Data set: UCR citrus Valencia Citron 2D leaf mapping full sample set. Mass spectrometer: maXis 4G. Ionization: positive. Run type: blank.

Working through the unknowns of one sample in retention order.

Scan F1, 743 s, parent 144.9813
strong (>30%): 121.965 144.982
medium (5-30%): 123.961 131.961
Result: Reads as inorganic or metal-containing ion. Confidence 0.80.

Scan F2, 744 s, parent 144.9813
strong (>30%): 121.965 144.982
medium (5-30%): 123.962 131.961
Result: Reads as inorganic or metal-containing ion. Confidence 0.80.

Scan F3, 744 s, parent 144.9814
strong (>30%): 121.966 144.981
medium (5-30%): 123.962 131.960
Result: Reads as inorganic or metal-containing ion. Confidence 0.80.

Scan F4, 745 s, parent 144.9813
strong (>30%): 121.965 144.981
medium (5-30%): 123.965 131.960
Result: Reads as inorganic or metal-containing ion. Confidence 0.80.

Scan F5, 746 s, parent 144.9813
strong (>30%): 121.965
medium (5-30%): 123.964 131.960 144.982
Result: Reads as inorganic or metal-containing ion. Confidence 0.80.

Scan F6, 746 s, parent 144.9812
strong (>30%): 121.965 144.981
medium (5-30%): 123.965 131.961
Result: Reads as inorganic or metal-containing ion. Confidence 0.80.

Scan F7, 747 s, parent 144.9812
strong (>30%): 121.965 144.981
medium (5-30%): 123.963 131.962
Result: Reads as inorganic or metal-containing ion. Confidence 0.80.

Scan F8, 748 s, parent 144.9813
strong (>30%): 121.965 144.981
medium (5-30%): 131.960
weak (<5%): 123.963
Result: Reads as inorganic or metal-containing ion. Confidence 0.80.

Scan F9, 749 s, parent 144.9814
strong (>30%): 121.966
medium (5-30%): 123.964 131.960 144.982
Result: Reads as inorganic or metal-containing ion. Confidence 0.80.

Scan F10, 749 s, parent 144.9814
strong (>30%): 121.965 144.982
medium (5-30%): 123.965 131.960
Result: Reads as inorganic or metal-containing ion. Confidence 0.80.

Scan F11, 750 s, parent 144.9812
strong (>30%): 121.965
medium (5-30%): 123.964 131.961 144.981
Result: Reads as inorganic or metal-containing ion. Confidence 0.80.

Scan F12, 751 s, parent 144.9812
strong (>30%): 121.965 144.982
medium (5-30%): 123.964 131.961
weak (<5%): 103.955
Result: Reads as inorganic or metal-containing ion. Confidence 0.80.

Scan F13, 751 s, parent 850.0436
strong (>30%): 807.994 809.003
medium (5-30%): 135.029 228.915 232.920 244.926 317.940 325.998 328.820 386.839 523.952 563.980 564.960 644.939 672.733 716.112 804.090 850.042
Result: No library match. No formula scored well. Neutral losses: C3H6 to 807.994.

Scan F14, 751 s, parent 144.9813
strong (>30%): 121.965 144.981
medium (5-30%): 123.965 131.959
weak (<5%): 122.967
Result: Reads as inorganic or metal-containing ion. Confidence 0.80.

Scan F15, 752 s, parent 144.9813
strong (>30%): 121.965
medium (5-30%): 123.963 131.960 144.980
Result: Reads as inorganic or metal-containing ion. Confidence 0.80.
